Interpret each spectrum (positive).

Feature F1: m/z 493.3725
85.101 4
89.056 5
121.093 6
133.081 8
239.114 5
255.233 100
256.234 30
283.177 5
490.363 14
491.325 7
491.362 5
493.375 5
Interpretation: Ion formula probably C26H53O8+. A better scan would help confirm this. It comes off at 6.8 min.
Possible structures for C26H52O8 [M+H]+ (probability): CCCCCCCCCCCCCC(=O)OCCOCCOCCOCCOCCOCCO: 0.15; something else: 0.85
Peak formulas, by exact mass: m/z 493.375 precursor; m/z 255.233 C16H31O2+; m/z 85.101 C6H13+

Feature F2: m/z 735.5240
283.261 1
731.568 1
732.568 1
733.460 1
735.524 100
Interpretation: Ion formula probably C37H76NaO12+. Another ion of the same compound would help confirm this. It comes off at 6.8 min.

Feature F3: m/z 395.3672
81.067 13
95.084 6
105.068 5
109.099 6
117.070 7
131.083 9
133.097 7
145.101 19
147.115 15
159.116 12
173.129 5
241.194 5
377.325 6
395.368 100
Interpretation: Ion formula probably C29H47+. A better scan would help confirm this. It comes off at 6.9 min.

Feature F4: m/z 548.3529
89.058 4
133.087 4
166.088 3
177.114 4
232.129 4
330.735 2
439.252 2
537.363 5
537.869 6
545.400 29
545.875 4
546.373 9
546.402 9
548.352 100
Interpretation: No formula scored well. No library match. It comes off at 6.9 min.

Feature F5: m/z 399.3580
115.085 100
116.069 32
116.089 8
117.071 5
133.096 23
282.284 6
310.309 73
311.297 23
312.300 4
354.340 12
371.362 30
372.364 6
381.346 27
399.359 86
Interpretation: Mass differences fit H2O to 381.346, CO to 371.362. By mass alone: 133.096 C5H13N2O2+. No formula scored well. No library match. It comes off at 6.9 min.

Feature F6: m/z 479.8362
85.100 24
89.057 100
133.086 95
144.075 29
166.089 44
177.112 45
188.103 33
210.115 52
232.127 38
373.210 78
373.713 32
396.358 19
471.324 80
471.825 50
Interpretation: By mass alone: 133.086 C6H13O3+. Often a marker: 133.086 (polyethylene glycol unit); isomers are possible. No formula scored well. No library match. It comes off at 6.9 min.

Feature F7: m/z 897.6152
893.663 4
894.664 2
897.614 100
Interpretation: Ion formula probably C44H90NaO16+. Another ion of the same compound would help confirm this. It comes off at 6.9 min.

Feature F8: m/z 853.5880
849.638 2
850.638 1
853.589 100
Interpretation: Ion formula probably C42H86NaO15+. Another ion of the same compound would help confirm this. It comes off at 6.9 min.

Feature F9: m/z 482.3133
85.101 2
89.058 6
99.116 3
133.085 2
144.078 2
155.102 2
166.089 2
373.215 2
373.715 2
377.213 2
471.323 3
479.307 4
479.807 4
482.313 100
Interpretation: By mass alone: 133.085 C6H13O3+, 85.101 C6H13+. Often a marker: 133.085 (polyethylene glycol unit); isomers are possible. No formula scored well. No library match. It comes off at 7.0 min.

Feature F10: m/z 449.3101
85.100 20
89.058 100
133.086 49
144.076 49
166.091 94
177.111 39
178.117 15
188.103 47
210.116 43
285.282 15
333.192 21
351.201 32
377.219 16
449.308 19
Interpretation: By mass alone: 144.076 C5H10N3O2+, 133.086 C6H13O3+. Often a marker: 133.086 (polyethylene glycol unit); isomers are possible. No formula scored well. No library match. It comes off at 7.0 min.

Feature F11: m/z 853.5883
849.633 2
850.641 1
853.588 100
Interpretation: Ion formula probably C42H86NaO15+. Another ion of the same compound would help confirm this. It comes off at 7.0 min.

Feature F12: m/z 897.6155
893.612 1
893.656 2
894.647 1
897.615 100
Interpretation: Ion formula probably C44H90NaO16+. Another ion of the same compound would help confirm this. It comes off at 7.0 min.

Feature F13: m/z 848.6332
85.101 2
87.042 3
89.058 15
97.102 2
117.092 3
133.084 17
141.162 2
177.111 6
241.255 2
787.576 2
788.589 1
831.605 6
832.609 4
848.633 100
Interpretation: Ion formula probably C42H90NO15+. A better scan would help confirm this. It comes off at 7.0 min.

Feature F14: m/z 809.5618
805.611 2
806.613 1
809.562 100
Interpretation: Ion formula probably C40H82NaO14+. Another ion of the same compound would help confirm this. It comes off at 7.0 min.

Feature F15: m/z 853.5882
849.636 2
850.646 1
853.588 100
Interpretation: Ion formula probably C42H86NaO15+. Another ion of the same compound would help confirm this. It comes off at 7.0 min.
